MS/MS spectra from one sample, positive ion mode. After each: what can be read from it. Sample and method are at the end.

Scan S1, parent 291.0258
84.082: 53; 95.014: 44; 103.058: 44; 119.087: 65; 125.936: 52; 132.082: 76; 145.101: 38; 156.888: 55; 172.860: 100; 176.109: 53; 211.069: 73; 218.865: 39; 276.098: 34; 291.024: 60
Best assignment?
Losses from the precursor: SO3 to 211.069. Fragments with one fitting formula: 95.014 C5H3O2+. Formula: undetermined. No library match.

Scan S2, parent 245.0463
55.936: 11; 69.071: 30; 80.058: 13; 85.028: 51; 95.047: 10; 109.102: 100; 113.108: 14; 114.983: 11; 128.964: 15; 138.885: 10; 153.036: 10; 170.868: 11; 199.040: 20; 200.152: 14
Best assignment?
Losses from the precursor: CH2O2 to 199.040. Fragments with one fitting formula: 85.028 C4H5O2+. Ranked ion formulas (unconfirmed): C8H14NaO5S+ 0.18. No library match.

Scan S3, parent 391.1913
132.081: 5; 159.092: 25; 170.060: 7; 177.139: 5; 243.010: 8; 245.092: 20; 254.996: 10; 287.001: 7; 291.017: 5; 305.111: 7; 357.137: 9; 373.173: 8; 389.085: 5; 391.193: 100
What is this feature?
Fragments with one fitting formula: 132.081 C9H10N+. Formula: undetermined. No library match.

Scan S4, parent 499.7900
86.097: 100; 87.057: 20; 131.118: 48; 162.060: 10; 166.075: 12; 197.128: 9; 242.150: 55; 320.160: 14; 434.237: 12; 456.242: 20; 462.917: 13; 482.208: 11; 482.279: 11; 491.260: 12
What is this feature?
Fragments with one fitting formula: 86.097 C5H12N+. Possible markers: 86.097 (leucine or isoleucine immonium). Formula: undetermined. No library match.

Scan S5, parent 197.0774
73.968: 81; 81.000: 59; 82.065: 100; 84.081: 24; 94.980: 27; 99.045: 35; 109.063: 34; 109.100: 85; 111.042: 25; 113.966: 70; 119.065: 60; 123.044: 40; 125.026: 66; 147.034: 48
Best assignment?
Fragments with one fitting formula: 99.045 C5H7O2+. Formula: undetermined. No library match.

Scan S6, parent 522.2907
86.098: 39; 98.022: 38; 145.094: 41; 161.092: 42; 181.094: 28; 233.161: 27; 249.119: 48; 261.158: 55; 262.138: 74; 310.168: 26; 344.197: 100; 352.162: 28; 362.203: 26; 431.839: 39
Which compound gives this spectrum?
Formula: undetermined. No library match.

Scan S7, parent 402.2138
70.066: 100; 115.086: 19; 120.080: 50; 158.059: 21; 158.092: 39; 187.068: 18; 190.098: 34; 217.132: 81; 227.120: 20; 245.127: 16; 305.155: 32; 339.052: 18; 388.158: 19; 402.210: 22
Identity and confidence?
Tentative composition C20H28N5O4+.
Peak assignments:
- 70.066 C4H8N+
- 115.086 C5H11N2O+
- 120.080 C8H10N+
- 158.059 C10H8NO+
- 158.092 C6H12N3O2+
- 190.098 C10H12N3O+
- 245.127 C14H17N2O2+ (C6H11N3O2 lost)
- 402.210 C20H28N5O4+ (precursor)

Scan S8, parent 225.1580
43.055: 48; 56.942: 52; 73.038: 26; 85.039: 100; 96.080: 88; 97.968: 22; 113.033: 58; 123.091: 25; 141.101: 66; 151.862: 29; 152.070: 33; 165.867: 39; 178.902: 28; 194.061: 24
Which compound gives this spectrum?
Fragments with one fitting formula: 113.033 C4H5N2O2+, 85.039 C3H5N2O+, 43.055 C3H7+. Formula: undetermined. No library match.

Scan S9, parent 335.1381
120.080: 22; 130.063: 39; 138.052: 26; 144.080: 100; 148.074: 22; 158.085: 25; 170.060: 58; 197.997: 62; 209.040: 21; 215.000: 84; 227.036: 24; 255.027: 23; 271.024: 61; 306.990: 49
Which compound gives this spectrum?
Formula: undetermined. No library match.

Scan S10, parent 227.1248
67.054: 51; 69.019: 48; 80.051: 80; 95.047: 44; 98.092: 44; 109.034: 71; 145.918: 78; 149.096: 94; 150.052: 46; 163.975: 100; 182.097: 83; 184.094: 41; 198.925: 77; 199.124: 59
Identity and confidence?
Formula: undetermined. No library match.

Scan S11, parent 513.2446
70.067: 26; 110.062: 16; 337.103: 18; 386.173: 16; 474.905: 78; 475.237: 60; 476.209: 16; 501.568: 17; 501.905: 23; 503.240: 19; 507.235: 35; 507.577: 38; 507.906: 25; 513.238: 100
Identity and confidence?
Formula: undetermined. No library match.

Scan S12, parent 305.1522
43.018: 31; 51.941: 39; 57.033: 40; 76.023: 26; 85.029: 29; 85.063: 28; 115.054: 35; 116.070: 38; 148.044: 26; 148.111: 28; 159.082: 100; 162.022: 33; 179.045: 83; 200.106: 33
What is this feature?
Fragments with one fitting formula: 148.111 C10H14N+, 116.070 C5H10NO2+, 115.054 C9H7+, 85.029 C4H5O2+, 57.033 C3H5O+, 43.018 C2H3O+. Formula: undetermined. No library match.

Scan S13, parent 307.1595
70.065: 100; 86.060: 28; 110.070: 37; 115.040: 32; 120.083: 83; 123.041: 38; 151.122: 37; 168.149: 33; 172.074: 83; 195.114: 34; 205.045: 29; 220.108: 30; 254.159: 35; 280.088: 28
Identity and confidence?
Fragments with one fitting formula: 86.060 C4H8NO+, 70.065 C4H8N+. Possible markers: 70.065 (proline immonium). Formula: undetermined. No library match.

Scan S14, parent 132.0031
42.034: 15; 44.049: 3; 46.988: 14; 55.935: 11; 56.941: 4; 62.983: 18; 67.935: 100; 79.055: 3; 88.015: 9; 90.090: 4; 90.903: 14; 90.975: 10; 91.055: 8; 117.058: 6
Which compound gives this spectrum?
Reads as inorganic or metal-containing ion.

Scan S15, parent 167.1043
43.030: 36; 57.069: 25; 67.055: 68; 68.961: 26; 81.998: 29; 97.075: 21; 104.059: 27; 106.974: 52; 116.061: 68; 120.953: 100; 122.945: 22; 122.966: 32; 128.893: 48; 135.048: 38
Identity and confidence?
Fragments with one fitting formula: 57.069 C4H9+. Formula: undetermined. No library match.

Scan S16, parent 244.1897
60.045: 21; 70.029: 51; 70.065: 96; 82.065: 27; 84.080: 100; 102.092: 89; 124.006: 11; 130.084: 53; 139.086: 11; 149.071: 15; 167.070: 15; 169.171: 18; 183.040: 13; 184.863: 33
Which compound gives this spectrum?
Tentative composition C13H26NO3+. Likely class: Carboxylic acids and derivatives.
Peak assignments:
- 60.045 C2H6NO+ (C11H20O2 lost)
- 70.029 C3H4NO+ (C10H22O2 lost)
- 70.065 C4H8N+ (C9H18O3 lost)
- 82.065 C5H8N+ (C8H18O3 lost)
- 84.080 C5H10N+ (C8H16O3 lost)
- 102.092 C5H12NO+ (C8H14O2 lost)

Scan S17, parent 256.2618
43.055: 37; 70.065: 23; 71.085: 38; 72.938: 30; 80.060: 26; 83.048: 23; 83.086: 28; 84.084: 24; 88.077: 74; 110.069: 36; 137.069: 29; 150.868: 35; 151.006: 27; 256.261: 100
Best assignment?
Fragments with one fitting formula: 71.085 C5H11+, 70.065 C4H8N+, 43.055 C3H7+. Possible markers: 70.065 (proline immonium). Ranked ion formulas (unconfirmed): C16H34NO+ 0.20. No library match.

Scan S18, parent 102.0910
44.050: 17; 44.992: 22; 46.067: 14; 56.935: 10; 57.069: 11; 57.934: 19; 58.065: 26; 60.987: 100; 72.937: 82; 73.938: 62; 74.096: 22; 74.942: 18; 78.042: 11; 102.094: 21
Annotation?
Tentative composition C5H12NO+. This spectrum alone may not be enough to confirm it. Much of the strong signal is not assigned to this ion.

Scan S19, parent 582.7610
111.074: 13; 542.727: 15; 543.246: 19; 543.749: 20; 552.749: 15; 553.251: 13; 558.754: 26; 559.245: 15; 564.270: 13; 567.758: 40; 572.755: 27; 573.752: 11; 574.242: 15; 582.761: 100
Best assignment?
Losses from the precursor: CH2O to 552.749. Formula: undetermined. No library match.

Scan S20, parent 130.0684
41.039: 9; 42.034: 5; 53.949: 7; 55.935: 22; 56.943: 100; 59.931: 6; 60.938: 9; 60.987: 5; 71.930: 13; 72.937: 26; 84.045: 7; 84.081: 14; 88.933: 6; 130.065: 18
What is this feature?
Tentative composition C6H12NS+. This spectrum alone may not be enough to confirm it. Much of the strong signal is not assigned to this ion.

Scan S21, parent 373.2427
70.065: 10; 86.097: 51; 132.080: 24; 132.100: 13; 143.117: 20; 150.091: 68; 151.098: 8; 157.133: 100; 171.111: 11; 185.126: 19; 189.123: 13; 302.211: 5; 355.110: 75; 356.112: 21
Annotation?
Fragments with one fitting formula: 86.097 C5H12N+, 70.065 C4H8N+. Possible markers: 86.097 (leucine or isoleucine immonium). Formula: undetermined. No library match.

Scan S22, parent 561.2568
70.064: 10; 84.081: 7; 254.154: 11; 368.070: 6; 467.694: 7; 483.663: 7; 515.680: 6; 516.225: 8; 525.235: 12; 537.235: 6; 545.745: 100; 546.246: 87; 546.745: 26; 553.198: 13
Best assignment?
Losses from the precursor: 2 H2O to 525.235. Fragments with one fitting formula: 84.081 C5H10N+, 70.064 C4H8N+. Formula: undetermined. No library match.

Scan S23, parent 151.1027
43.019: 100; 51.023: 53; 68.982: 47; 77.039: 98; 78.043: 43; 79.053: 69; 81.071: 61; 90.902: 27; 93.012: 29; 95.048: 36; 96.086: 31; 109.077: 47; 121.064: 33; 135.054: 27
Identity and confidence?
Formula: undetermined. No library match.

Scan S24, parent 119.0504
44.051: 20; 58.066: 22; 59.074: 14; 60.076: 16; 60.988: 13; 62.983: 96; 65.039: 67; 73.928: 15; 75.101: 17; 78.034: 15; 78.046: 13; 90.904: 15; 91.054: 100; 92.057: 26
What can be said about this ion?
The ion is C8H7O+. Much of the strong signal is not assigned to this ion.

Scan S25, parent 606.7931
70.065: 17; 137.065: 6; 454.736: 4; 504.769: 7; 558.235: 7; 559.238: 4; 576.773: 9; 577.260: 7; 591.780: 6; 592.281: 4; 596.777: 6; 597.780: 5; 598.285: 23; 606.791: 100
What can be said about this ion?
Fragments with one fitting formula: 70.065 C4H8N+. Possible markers: 70.065 (proline immonium). Formula: undetermined. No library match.

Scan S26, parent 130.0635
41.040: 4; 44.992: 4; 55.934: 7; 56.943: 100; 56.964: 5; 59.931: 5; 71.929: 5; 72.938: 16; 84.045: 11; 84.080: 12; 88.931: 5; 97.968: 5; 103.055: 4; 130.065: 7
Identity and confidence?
Formula: undetermined. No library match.

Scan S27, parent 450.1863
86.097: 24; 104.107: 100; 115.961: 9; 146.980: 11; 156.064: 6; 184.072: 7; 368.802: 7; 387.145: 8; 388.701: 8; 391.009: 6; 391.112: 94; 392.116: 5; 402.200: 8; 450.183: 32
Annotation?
Probably LPC 9:1;O2, C17H34NO9P, as [M+Na]+.
Peak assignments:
- 86.097 C5H12N+
- 104.107 C5H14NO+
- 146.980 C3HNO6+•
- 156.064 C7H10NO3+
- 391.112 C14H25NaO9P+ (C3H9N lost)
- 450.183 C17H34NNaO9P+ (precursor)

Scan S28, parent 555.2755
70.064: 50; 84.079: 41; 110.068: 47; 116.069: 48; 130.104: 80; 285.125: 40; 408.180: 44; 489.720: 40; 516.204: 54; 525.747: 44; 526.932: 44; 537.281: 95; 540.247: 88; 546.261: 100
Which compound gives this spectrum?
Fragments with one fitting formula: 116.069 C5H10NO2+, 84.079 C5H10N+, 70.064 C4H8N+. Possible markers: 84.079 (lysine or pipecolate immonium), 70.064 (proline immonium). Formula: undetermined. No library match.

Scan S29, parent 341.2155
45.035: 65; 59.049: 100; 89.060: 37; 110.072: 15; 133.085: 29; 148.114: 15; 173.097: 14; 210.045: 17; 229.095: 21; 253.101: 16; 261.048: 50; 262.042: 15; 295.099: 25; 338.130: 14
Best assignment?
Tentative composition C15H33O8+.

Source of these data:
Organism: Homo sapiens
Mass spectrometer: 6545 Q-TOF LC/MS
Study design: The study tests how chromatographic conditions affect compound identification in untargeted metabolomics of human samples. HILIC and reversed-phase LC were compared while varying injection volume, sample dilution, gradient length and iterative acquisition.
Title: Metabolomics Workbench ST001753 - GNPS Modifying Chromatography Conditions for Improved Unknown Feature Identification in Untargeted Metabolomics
